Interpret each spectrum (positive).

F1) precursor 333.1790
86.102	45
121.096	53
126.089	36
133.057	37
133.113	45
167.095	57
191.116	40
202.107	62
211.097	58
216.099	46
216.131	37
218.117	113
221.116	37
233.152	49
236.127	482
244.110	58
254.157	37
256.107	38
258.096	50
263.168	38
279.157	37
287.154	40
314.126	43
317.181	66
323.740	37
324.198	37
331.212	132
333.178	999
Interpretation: Best ion formula, uncertain: C16H26N2NaO4+. Observed at 3.7 min.
Assigned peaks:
  126.089 = C5H13NNaO+
  167.095 = C9H13NO2+•
  191.116 = C9H16N2NaO+ loss of C7H10O3
  202.107 = C9H16NO4+ loss of C7H10NNa
  211.097 = C11H15O4+ loss of C5H11N2Na
  218.117 = C13H16NO2+ loss of C3H10NNaO2
  221.116 = C11H18NaO3+ loss of C5H8N2O
  233.152 = C13H22NaO2+ loss of C3H4N2O2
  236.127 = C11H19NNaO3+ loss of C5H7NO
  279.157 = C14H24NaO4+ loss of C2H2N2
  333.178 = precursor

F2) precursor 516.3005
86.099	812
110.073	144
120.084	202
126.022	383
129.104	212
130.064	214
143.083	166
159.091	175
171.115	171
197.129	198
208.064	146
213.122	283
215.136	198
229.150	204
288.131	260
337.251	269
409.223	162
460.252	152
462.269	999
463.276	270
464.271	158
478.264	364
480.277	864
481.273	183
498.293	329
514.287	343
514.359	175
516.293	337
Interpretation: Ion formula C26H46NO7S+; adduct and structure open. Observed at 3.8 min.

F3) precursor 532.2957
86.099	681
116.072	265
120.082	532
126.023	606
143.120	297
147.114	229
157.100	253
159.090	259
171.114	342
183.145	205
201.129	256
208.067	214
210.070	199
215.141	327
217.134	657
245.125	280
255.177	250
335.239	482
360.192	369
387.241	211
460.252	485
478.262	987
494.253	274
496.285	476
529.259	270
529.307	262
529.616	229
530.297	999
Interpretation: Best ion formula, uncertain: C26H46NO8S+. A better scan would help confirm this. Observed at 3.8 min.

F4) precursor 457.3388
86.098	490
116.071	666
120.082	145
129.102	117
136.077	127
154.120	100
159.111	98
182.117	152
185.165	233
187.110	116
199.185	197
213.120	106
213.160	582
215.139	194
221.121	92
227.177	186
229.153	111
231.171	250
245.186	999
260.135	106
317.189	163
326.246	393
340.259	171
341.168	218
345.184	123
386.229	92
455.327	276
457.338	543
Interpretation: [M+H]+ of C23H44N4O5; a weak lead is CCC(C)C(NC(=O)C(CC(C)C)NC(=O)C(N)C(C)C)C(=O)NC(CC(C)C)C(=O)O or something close to it. Observed at 3.8 min.
Assigned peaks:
  116.071 = C5H10NO2+
  129.102 = C6H13N2O+
  182.117 = C8H14N4O+•
  185.165 = C10H21N2O+
  187.110 = C11H13N3+•
  213.120 = C5H17N4O5+
  213.160 = C11H21N2O2+
  215.139 = C10H19N2O3+
  227.177 = C12H23N2O2+
  231.171 = C11H23N2O3+
  245.186 = C12H25N2O3+
  340.259 = C18H34N3O3+ loss of C5H11NO2
  457.338 = precursor

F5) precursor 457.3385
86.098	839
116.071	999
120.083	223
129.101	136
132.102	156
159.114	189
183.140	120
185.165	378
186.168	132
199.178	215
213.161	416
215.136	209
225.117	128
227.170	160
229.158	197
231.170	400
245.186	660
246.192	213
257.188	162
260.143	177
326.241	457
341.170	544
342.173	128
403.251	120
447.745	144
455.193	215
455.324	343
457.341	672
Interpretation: Best ion formula, uncertain: C23H45N4O5+. Observed at 3.8 min.

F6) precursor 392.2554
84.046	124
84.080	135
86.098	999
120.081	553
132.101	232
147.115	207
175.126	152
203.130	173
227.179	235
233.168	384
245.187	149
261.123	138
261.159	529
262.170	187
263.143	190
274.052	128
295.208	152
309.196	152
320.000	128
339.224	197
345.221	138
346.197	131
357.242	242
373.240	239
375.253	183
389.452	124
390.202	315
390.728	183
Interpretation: Best ion formula, uncertain: C21H34N3O4+. Observed at 3.8 min.

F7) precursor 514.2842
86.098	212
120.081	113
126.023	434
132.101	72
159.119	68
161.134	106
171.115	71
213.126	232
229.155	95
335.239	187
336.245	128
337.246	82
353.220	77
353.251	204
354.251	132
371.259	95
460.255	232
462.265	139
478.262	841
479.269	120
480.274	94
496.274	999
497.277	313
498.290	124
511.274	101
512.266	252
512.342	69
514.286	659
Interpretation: Ion C26H44NO7S+, likely [M+H]+ of C26H43NO7S; structure open. Observed at 3.8 min.
Assigned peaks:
  120.081 = C8H10N+
  126.023 = C2H8NO3S+
  132.101 = C6H14NO2+
  335.239 = C24H31O+ loss of C2H13NO6S
  336.245 = C24H32O+•
  353.251 = C21H37O2S+ loss of C5H7NO5
  354.251 = C16H36NO7+ loss of C10H8S
  371.259 = C24H35O3+ loss of C2H9NO4S
  460.255 = C26H38NO4S+ loss of 3 H2O
  478.262 = C26H40NO5S+ loss of 2 H2O
  479.269 = C26H41NO5S+•
  496.274 = C26H42NO6S+ loss of H2O
  514.286 = precursor
Possible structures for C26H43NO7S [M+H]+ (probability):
  CC(CCC(=O)NCCS(=O)(=O)O)C1CCC2C3C(=O)C(O)C4CC(O)CCC4(C)C3CCC12C (in silico), p=0.11
  7-oxo-taurodeoxycholate, CC(CCC(=O)NCCS(=O)(=O)O)C1CCC2C3C(=O)CC4CC(O)CCC4(C)C3CC(O)C12C, p=0.09
  none of these, p=0.80

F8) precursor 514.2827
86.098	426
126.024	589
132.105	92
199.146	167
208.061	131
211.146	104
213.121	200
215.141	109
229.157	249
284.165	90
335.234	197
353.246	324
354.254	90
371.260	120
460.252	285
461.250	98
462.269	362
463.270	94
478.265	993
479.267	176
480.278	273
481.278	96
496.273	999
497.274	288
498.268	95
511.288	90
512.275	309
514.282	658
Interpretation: Ion formula C26H44NO7S+; adduct and structure open. This ion alone may not settle the call. Observed at 3.8 min.

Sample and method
Source: Mus musculus
Mass spectrometer: maXis
Preparation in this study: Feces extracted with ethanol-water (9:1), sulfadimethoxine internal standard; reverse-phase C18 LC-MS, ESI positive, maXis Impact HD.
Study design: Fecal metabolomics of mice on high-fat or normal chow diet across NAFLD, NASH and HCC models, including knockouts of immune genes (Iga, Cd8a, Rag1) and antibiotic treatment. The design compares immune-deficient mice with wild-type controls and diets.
Run details: time: 6 months; extract: ethanol-water (9:1); antibiotics: none; treatment: high-fat diet; genotype: wild type; health: T1d, NASH driven HCC; material: feces; method: reverse phase C18, ESI positive, maXis Impact HD; strain: C57Bl/6
Dataset: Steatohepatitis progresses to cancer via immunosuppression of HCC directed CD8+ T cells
